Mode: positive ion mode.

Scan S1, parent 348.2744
57.0703 7 C4H9+
71.0858 5 C5H11+
81.0701 3
85.1013 4
95.0855 6 C7H11+
103.0389 53 C4H7O3+
109.1012 4
131.0702 91 C6H11O3+
149.0808 15 C6H13O4+
227.2006 100 C14H27O2+
228.2038 6
Best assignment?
Tentative composition C18H38NO5+. Observed at 458 s.

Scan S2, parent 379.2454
57.0704 6 C4H9+
67.0545 6 C5H7+
69.0703 5 C5H9+
81.0701 15 C6H9+
83.0857 4 C6H11+
89.0597 8
93.0699 4 C7H9+
95.0856 12 C7H11+
97.1012 4 C7H13+
98.9842 4
100.0756 4
107.0856 4 C8H11+
109.1011 7 C8H13+
121.1010 7 C9H13+
123.1165 6 C9H15+
133.0858 4
135.1166 9 C10H15+
137.1324 4 C10H17+
149.1326 6 C11H17+
219.2109 10 C16H27+
228.2039 4
237.2214 8 C16H29O+
259.2030 5 C16H28NaO+
319.2242 32 C18H32NaO3+ (C2H4O2 lost)
329.2934 6
349.3217 41
361.3225 8
379.2461 100 precursor
Which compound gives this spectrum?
Likely formula C20H36O5 ([M+Na]+, ion C20H36NaO5+). Observed at 423 s.

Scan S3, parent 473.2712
57.0703 6 C4H9+
67.0545 3 C5H7+
69.0702 3 C5H9+
71.0859 5 C5H11+
81.0700 5 C6H9+
85.1013 3 C6H13+
89.0597 21 C4H9O2+
93.0698 4 C7H9+
95.0854 7 C7H11+
107.0853 4 C8H11+
109.1010 5 C8H13+
119.0854 3 C9H11+
121.1010 3 C9H13+
123.1166 3 C9H15+
133.0860 8
133.1010 3
135.1166 4 C10H15+
137.0961 3 C9H13O+
147.1168 3 C11H15+
149.1328 3 C11H17+
165.0910 5 C10H13O2+
175.1482 3 C13H19+
177.1119 3 C8H17O4+
403.2006 4
424.2726 10
424.7719 6
445.2425 3 C20H38NaO9+ (C2H4 lost)
473.2722 100 precursor
What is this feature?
[M+Na]+ of C22H42O9; best candidate, uncertain: CCCCCCCCCC(=O)OCCOCCOCCOCCOCCOCC(=O)O. A better scan would help confirm this. Observed at 362 s.
Structure candidates for C22H42O9 [M+Na]+, most likely first: CCCCCCCCCC(=O)OCCOCCOCCOCCOCCOCC(=O)O: 60%; other: 40%

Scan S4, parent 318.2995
56.0500 7 C3H6N+
57.0703 5 C4H9+
58.0656 6 C3H8N+
60.0448 5 C2H6NO+
71.0858 4 C5H11+
74.0603 9 C3H8NO+
81.0701 1
85.1013 2 C6H13+
86.0601 2 C4H8NO+
88.0757 10 C4H10NO+
95.0855 2 C7H11+
118.0861 4 C5H12NO2+
122.0811 8 C4H12NO3+
213.0791 1
213.1848 2
270.2787 36 C17H36NO+ (CH4O2 lost)
271.2818 3
300.2891 3 C18H38NO2+ (H2O lost)
318.3000 100 precursor
Which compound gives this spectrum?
Tentatively N,N-bis(2-hydroxyethyl)tetradecan-1-amine oxide, CCCCCCCCCCCCCC[N+]([O-])(CCO)CCO or a related isomer (C18H39NO3, [M+H]+). Likely class: Organonitrogen compounds. Observed at 375 s.
Structure candidates for C18H39NO3 [M+H]+, most likely first: N,N-bis(2-hydroxyethyl)tetradecan-1-amine oxide, CCCCCCCCCCCCCC[N+]([O-])(CCO)CCO: 67%; other: 33%

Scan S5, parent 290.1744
57.0703 2 C4H9+
60.0448 2 C2H6NO+
67.0546 1 C5H7+
69.0701 1 C5H9+
71.0857 1 C5H11+
81.0700 2 C6H9+
83.0856 1 C6H11+
85.1013 1 C6H13+
89.0598 3
95.0854 1 C7H11+
98.9752 2
102.0910 2 C5H12NO+
116.9855 2
123.1172 2 C9H15+
134.9961 1
146.0598 1 C9H8NO+
177.0067 1
202.1066 1
202.1227 5 C13H16NO+ (C4H8O2 lost)
206.0818 1 C11H12NO3+ (C6H12 lost)
227.0221 1
234.1125 3 C13H16NO3+ (C4H8 lost)
249.1842 3
261.1309 1
262.1434 19 C15H20NO3+ (C2H4 lost)
263.1467 1
271.2819 2
290.1746 100 precursor
Which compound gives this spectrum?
Tentative composition C17H24NO3+. Observed at 378 s.

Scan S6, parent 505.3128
57.0703 1 C4H9+
67.0544 3 C5H7+
69.0699 1 C5H9+
73.0285 2 C3H5O2+
81.0698 5 C6H9+
83.0854 1 C6H11+
89.0595 3
93.0694 1 C7H9+
95.0855 5 C7H11+
97.1009 1 C7H13+
107.0855 2 C8H11+
109.1009 3 C8H13+
111.0414 3 C4H8NaO2+
121.1010 2 C9H13+
123.1164 3 C9H15+
124.1116 2
125.0207 4 C4H6NaO3+
133.0855 2
135.1160 2 C10H15+
136.0523 12 C8H8O2+•
137.1319 1 C10H17+
149.1323 2 C11H17+
153.0516 2 C6H10NaO3+
169.0470 3 C6H10NaO4+
227.1999 1 C14H27O2+
247.2412 2 C18H31+
477.2795 3
505.3118 100 precursor
What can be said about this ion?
Tentative composition C27H46NaO7+. Another ion of the same compound would help confirm this. Observed at 456 s.

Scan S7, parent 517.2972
57.0704 9 C4H9+
71.0859 10 C5H11+
81.0700 19 C6H9+
89.0598 29 C4H9O2+
91.0543 9 C7H7+
93.0701 12 C7H9+
95.0491 16 C6H7O+
95.0856 17 C7H11+
105.0702 10 C8H9+
107.0855 13 C8H11+
109.1010 8 C8H13+
119.0857 16 C9H11+
121.1011 14 C9H13+
131.0858 12 C10H11+
133.0860 12
133.1012 15
135.1170 13 C10H15+
145.1012 18 C11H13+
147.1167 10 C11H15+
159.1173 14 C12H15+
161.1326 8 C12H17+
185.1328 9 C14H17+
201.1637 39 C15H21+
241.1957 9 C18H25+
259.2054 15 C18H27O+
468.2990 14
468.7991 10
517.2979 100 precursor
What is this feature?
Tentative composition C24H46NaO10+. Observed at 361 s.
Structure candidates for C24H46O10 [M+Na]+, most likely first: CCCCCCCCCC(=O)OCCOCCOCCOCCOCCOCCOCC(=O)O: 43%; other: 57%

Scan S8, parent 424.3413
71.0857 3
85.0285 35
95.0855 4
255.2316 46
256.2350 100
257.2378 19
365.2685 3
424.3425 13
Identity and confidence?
Tentative composition C25H46NO4+. Another ion of the same compound would help confirm this. Much of the strong signal is not assigned to this ion. Observed at 440 s.

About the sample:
Organism or sample type: Homo sapiens
Instrument: Q Exactive
Study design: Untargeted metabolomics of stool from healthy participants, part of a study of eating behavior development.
Clinical group: healthy
Method: C18 RP-UHPLC, Q Exactive, positive mode
Extract: ethanol-water (9:1)
Material: stool
Project: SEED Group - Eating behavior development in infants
